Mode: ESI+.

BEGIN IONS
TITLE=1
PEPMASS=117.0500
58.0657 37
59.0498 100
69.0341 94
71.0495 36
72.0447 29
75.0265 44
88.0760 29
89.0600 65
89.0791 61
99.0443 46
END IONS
Small ions: 58.0657 C3H8N+. RT = 0.8 min

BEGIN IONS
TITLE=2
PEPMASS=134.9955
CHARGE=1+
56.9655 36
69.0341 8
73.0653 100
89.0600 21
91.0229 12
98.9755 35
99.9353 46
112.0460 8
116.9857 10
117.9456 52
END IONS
Losses from the precursor: H2O to 116.9857, 2 H2O to 98.9755. RT = 1.1 min

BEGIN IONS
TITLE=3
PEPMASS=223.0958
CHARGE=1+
88.0219 6
134.0267 14
149.0229 100 C8H5O3+
150.0263 5
177.0542 12 C10H9O3+
END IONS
Likely Diethyl phthalate, CCOC(=O)c1ccccc1C(=O)OCC (C12H14O4, [M+H]+). Likely class: Benzene and substituted derivatives. RT = 1.4 min.
Candidates for C12H14O4 [M+H]+, with the chance of each: Diethyl phthalate, CCOC(=O)c1ccccc1C(=O)OCC 78% | not listed 22%

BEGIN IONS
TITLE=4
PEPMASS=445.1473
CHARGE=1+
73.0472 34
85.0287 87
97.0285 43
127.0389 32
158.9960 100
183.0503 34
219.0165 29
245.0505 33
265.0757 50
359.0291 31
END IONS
Small ions: 127.0389 C6H7O3+, 97.0285 C5H5O2+, 85.0287 C4H5O2+. RT = 1.5 min

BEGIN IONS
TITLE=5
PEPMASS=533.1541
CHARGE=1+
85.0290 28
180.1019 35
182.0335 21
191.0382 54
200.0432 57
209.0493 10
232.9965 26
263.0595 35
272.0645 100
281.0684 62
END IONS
Small ions: 85.0290 C4H5O2+. RT = 1.7 min

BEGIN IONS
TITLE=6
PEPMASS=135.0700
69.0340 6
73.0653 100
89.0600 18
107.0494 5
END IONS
Small ions: 107.0494 C7H7O+, 73.0653 C4H9O+, 69.0340 C4H5O+. RT = 3.7 min

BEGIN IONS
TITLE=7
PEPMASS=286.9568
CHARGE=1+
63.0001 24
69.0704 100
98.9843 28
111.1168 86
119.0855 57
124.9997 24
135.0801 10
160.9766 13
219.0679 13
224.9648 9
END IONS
Small ions: 69.0704 C5H9+. RT = 5.3 min

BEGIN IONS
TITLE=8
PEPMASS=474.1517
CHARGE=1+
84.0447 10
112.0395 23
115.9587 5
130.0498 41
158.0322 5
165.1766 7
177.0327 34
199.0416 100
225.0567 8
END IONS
Candidate ion formulas, none certain: C27H24NO7+ (score 0.20, explains 82%); C19H28N3O9S+ (score 0.14, explains 88%). Small ions: 130.0498 C5H8NO3+, 112.0395 C5H6NO2+, 84.0447 C4H6NO+. RT = 7.3 min

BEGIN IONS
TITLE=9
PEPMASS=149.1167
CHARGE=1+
59.0495 36 C3H7O+
73.0651 100 C4H9O+
87.0442 11 C4H7O2+
121.0282 89
127.9025 6
END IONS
C7H17O3+; most likely C7H16O3 as [M+H]+. No structure assigned. Likely class: Organooxygen compounds. RT = 7.8 min.
Candidates for C7H16O3 [M+H]+, with the chance of each: 4-(1-hydroxypropan-2-yloxy)butan-2-ol, CC(O)CCOC(C)CO (in silico) 6% | 1-(1-methoxypropan-2-yloxy)propan-2-ol, COCC(C)OCC(C)O 5% | not listed 89%

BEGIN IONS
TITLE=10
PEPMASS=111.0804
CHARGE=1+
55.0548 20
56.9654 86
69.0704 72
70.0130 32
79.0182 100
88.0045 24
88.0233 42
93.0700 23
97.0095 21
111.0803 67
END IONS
Composition C7H11O+; not identified further. Much of the strong signal is not assigned to this ion. RT = 7.8 min

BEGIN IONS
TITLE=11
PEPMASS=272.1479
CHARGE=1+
81.0702 29 C6H9+
105.0700 12 C8H9+
107.0494 31 C7H7O+
145.1010 31 C11H13+
147.1166 27 C11H15+
173.0956 36 C12H13O+
175.1119 34 C12H15O+
191.1062 61 C12H15O2+
201.0902 100 C13H13O2+
219.1007 47 C13H15O3+
END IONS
Ion formula probably C13H22NO5+. RT = 8.1 min

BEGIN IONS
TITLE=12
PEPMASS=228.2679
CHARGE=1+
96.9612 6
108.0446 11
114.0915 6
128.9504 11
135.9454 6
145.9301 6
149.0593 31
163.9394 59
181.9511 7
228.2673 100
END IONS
Ion formula probably C15H34N+. RT = 8.2 min

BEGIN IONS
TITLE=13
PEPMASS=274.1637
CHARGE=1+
57.0705 78 C4H9+
67.0547 44 C5H7+
81.0703 32 C6H9+
109.1012 100 C8H13+
127.1113 39 C8H15O+
147.1163 70 C11H15+
175.1113 70 C12H15O+
193.1219 38 C12H17O2+
203.1062 90 C13H15O2+
221.1160 38 C13H17O3+
END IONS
Ion formula probably C13H24NO5+. RT = 8.5 min

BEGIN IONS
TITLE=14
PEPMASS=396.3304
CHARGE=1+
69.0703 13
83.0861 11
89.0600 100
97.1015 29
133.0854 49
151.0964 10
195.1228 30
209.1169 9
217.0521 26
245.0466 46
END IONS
Small ions: 97.1015 C7H13+, 89.0600 C4H9O2+, 83.0861 C6H11+, 69.0703 C5H9+. Often a marker: 89.0600 (polyethylene glycol unit); isomers are possible. RT = 8.7 min

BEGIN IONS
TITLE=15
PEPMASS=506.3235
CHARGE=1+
67.0546 10 C5H7+
69.0705 7 C5H9+
72.0813 44 C4H10N+
81.0702 19 C6H9+
95.0856 10 C7H11+
130.1594 9 C8H20N+
170.0572 48 C4H13NO4P+
184.0735 8 C5H15NO4P+
337.2715 100
338.2773 10
END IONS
Composition C25H49NO7P+; not identified further. Likely class: Glycerophospholipids. RT = 9.1 min

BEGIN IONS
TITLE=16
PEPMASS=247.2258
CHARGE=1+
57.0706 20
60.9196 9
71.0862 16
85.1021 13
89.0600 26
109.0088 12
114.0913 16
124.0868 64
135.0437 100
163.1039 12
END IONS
Ion formula probably C14H31O3+. RT = 9.7 min

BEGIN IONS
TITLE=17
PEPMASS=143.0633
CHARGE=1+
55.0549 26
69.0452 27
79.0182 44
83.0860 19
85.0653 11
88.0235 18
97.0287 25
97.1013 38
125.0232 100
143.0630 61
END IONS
Ion formula probably C6H11N2S+. This spectrum alone may not be enough to confirm it. Much of the strong signal is not assigned to this ion. RT = 9.7 min

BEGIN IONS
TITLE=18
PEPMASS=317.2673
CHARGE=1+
57.0704 42 C4H9+
67.0547 31 C5H7+
69.0702 68 C5H9+
71.0859 29 C5H11+
81.0702 88 C6H9+
83.0858 35 C6H11+
95.0857 100 C7H11+
97.1014 26 C7H13+
109.1012 47 C8H13+
299.2557 45
END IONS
A weak lead: MG 15:0, C18H36O4, [M+H]+. RT = 10.5 min

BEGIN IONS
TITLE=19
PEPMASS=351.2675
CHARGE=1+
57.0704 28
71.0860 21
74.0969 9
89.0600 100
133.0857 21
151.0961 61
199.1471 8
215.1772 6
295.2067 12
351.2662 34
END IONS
Composition C25H35O+; not identified further. A better scan would help confirm this. Much of the strong signal is not assigned to this ion. RT = 10.6 min

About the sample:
Organisms in the study include: Bacteria, Fungi
Mass spectrometer: Q Exactive Plus
Run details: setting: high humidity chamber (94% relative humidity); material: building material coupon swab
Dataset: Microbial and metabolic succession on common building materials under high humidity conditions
